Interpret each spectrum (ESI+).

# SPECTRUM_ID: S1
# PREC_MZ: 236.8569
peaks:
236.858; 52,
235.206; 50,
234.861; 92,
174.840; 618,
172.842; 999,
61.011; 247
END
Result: Likely inorganic or metal-containing ion. Eluted at 14.1 min.

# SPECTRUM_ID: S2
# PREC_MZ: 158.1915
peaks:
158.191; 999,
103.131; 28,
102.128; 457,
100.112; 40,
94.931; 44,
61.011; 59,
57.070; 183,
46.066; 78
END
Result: Small ions: 102.128 C6H16N+, 100.112 C6H14N+, 57.070 C4H9+, 46.066 C2H8N+. Eluted at 14.2 min.

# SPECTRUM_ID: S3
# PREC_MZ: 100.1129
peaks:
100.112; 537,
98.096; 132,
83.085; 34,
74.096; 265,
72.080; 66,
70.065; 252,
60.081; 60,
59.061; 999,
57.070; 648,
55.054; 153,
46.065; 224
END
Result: C6H14N+; most likely C6H13N as [M+H]+. No structure assigned. Eluted at 14.2 min.
Annotated peaks: 100.112 = C6H14N+ (precursor); 74.096 = C4H12N+; 70.065 = C4H8N+; 60.081 = C3H10N+; 57.070 = C4H9+; 55.054 = C4H7+; 46.065 = C2H8N+

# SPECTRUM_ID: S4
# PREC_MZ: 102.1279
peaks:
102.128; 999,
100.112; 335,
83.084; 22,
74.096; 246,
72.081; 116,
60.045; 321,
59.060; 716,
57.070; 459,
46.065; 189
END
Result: C6H16N+; most likely C6H15N as [M+H]+. No structure assigned. Eluted at 14.2 min.

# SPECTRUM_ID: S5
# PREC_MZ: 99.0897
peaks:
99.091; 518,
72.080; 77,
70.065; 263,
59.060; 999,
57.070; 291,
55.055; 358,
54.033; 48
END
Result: C5H11N2+; most likely C5H10N2 as [M+H]+. No structure assigned. Eluted at 14.3 min.
Annotated peaks: 99.091 = C5H11N2+ (precursor); 72.080 = C4H10N+; 70.065 = C4H8N+; 59.060 = C2H7N2+; 57.070 = C4H9+; 55.055 = C4H7+; 54.033 = C3H4N+

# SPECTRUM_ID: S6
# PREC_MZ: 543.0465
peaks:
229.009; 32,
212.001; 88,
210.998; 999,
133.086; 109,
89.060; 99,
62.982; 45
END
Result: Small ions: 89.060 C4H9O2+. Tentative formulas, best first: C25H20O10PS+ 0.75. Top candidate: [M+H]+ of C25H19O10PS. Eluted at 14.3 min.

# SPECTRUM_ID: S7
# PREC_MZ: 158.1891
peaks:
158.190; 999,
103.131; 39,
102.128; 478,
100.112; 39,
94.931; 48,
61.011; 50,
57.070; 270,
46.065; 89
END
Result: C10H24N+; most likely C10H23N as [M+H]+. No structure assigned. Class: Organonitrogen compounds. Eluted at 14.3 min.
Possible structures for C10H23N [M+H]+ (probability): N-butyl-N-ethylbutan-1-amine, CCCCN(CC)CCCC: 0.08; N,N-dipropylbutan-1-amine, CCCCN(CCC)CCC: 0.06; something else: 0.86
Annotated peaks: 158.190 = C10H24N+ (precursor); 102.128 = C6H16N+; 100.112 = C6H14N+; 57.070 = C4H9+; 46.065 = C2H8N+

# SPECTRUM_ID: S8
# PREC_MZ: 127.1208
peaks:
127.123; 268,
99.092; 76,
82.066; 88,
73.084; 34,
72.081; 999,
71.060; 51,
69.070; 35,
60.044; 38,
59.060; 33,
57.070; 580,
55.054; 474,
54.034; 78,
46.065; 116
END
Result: Small ions: 46.065 C2H8N+. Eluted at 14.4 min.

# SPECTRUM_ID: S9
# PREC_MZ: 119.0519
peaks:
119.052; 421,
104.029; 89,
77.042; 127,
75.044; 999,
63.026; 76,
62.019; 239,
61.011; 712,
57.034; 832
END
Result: The ion is C5H11OS+. Class: Organooxygen compounds. Eluted at 14.4 min.
Annotated peaks: 119.052 = C5H11OS+ (precursor); 77.042 = C3H9S+; 63.026 = C2H7S+; 61.011 = C2H5S+; 57.034 = C3H5O+

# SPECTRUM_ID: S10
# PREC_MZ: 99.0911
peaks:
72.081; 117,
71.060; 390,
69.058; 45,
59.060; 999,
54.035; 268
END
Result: C5H11N2+; most likely C5H10N2 as [M+H]+. No structure assigned. Class: Organonitrogen compounds. Eluted at 14.5 min.
Annotated peaks: 72.081 = C4H10N+; 71.060 = C3H7N2+; 59.060 = C2H7N2+; 54.035 = C3H4N+

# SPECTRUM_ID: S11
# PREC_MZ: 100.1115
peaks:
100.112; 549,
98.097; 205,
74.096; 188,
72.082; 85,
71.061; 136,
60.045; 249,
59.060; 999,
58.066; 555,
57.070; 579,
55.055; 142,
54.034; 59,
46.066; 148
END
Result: C6H14N+; most likely C6H13N as [M+H]+. No structure assigned. Eluted at 14.7 min.
Annotated peaks: 100.112 = C6H14N+ (precursor); 74.096 = C4H12N+; 72.082 = C4H10N+; 58.066 = C3H8N+; 57.070 = C4H9+; 55.055 = C4H7+; 46.066 = C2H8N+

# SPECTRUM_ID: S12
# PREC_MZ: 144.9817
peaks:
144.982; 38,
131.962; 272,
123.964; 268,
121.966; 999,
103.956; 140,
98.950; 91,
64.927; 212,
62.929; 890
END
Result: Likely inorganic or metal-containing ion. Eluted at 14.7 min.

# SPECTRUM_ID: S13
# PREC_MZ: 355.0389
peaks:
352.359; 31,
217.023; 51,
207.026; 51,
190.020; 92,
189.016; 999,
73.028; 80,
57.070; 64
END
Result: Small ions: 73.028 C3H5O2+, 57.070 C4H9+. Tentative formulas, best first: C14H15N2O5S2+ 0.44. Eluted at 14.8 min.

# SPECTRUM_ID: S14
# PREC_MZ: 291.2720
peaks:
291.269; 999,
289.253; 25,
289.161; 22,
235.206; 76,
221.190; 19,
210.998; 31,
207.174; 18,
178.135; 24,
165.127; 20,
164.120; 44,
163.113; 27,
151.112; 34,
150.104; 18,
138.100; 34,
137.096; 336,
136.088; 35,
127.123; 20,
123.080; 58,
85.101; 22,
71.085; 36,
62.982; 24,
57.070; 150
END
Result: Small ions: 85.101 C6H13+, 71.085 C5H11+, 57.070 C4H9+. Eluted at 14.9 min.

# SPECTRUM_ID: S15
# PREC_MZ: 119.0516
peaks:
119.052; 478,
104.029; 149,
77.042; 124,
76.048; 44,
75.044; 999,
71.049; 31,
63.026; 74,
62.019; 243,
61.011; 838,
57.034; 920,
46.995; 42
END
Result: The ion is C5H11OS+. Class: Organooxygen compounds. Eluted at 15.0 min.
Annotated peaks: 119.052 = C5H11OS+ (precursor); 77.042 = C3H9S+; 63.026 = C2H7S+; 61.011 = C2H5S+; 57.034 = C3H5O+; 46.995 = CH3S+

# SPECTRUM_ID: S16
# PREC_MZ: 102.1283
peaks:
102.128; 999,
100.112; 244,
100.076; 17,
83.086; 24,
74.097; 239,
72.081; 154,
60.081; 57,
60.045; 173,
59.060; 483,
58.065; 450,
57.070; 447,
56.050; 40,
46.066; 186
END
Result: C6H16N+; most likely C6H15N as [M+H]+. No structure assigned. Class: Organonitrogen compounds. Eluted at 15.0 min.
Possible structures for C6H15N [M+H]+ (probability): N,N-dimethylbutylamine, CCCCN(C)C: 0.39; Triethylamine, CCN(CC)CC: 0.24; something else: 0.37
Annotated peaks: 102.128 = C6H16N+ (precursor); 74.097 = C4H12N+; 72.081 = C4H10N+; 60.081 = C3H10N+; 58.065 = C3H8N+; 57.070 = C4H9+; 46.066 = C2H8N+

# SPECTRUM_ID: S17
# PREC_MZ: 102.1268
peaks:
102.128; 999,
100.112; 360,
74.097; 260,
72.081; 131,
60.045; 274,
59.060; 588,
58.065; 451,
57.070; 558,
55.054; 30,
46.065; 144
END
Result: C6H16N+; most likely C6H15N as [M+H]+. No structure assigned. Class: Organonitrogen compounds. Eluted at 15.1 min.
Possible structures for C6H15N [M+H]+ (probability): N,N-dimethylbutylamine, CCCCN(C)C: 0.36; Triethylamine, CCN(CC)CC: 0.11; hexylamine, CCCCCCN: 0.04; something else: 0.49
Annotated peaks: 102.128 = C6H16N+ (precursor); 74.097 = C4H12N+; 72.081 = C4H10N+; 58.065 = C3H8N+; 57.070 = C4H9+; 55.054 = C4H7+; 46.065 = C2H8N+

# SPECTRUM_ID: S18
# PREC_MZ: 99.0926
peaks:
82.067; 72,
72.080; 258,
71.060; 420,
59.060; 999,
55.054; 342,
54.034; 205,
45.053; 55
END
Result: C5H11N2+; most likely C5H10N2 as [M+H]+. No structure assigned. Eluted at 15.2 min.
Annotated peaks: 72.080 = C4H10N+; 71.060 = C3H7N2+; 59.060 = C2H7N2+; 55.054 = C4H7+; 54.034 = C3H4N+

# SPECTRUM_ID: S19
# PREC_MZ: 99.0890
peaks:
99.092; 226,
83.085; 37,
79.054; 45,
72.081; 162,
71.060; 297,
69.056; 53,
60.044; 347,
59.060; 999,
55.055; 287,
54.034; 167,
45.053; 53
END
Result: No confident match or formula. Eluted at 15.2 min.

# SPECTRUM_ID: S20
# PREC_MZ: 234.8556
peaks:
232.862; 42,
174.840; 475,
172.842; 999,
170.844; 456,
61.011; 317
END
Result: Likely inorganic or metal-containing ion. Eluted at 15.3 min.

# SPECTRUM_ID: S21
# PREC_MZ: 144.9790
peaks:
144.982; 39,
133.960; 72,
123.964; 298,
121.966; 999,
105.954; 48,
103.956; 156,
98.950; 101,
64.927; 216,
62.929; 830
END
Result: Likely inorganic or metal-containing ion. Eluted at 15.4 min.

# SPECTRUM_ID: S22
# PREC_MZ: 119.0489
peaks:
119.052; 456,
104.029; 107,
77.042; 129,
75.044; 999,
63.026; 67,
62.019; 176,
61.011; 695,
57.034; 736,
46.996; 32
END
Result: C5H11OS+; most likely C5H10OS as [M+H]+. No structure assigned. Eluted at 15.4 min.
Annotated peaks: 119.052 = C5H11OS+ (precursor); 77.042 = C3H9S+; 63.026 = C2H7S+; 61.011 = C2H5S+; 57.034 = C3H5O+

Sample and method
Organism: Taonia atomaria
Acquired on: LCMS-qTOF
Preparation in this study: Algal surface extracted for 5 seconds with methanol; analysed by LC-qTOF mass spectrometry.
Extract: methanol, 5 s surface rinse
Material: algal surface extract
Data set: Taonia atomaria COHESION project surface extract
Tags: Seaweed, Surface, Brown algae, Surface metabolites
